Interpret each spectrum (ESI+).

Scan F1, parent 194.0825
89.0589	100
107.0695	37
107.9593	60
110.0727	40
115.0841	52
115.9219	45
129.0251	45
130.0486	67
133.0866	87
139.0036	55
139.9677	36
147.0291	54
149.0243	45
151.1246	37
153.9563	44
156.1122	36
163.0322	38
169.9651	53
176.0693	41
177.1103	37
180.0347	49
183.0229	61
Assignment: Ion formula probably C10H12NO3+. This spectrum alone may not be enough to confirm it. Some main peaks are unassigned, so the spectrum may be mixed. Retention time: 47 s.

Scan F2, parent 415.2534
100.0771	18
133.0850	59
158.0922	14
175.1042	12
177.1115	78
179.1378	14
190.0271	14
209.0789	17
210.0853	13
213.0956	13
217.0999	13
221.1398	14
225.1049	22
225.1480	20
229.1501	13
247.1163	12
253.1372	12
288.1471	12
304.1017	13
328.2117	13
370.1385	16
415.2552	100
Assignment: Ion formula C18H39O10+; adduct and structure open. A better scan would help confirm this. Retention time: 118 s.

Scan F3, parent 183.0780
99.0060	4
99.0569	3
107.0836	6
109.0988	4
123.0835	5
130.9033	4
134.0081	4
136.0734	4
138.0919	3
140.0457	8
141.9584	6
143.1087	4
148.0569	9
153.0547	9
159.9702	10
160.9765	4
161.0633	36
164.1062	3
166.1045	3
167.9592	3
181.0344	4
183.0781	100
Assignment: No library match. No confident formula. Retention time: 143 s.

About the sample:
Study organism: Homo sapiens
Instrument: maXis
Preparation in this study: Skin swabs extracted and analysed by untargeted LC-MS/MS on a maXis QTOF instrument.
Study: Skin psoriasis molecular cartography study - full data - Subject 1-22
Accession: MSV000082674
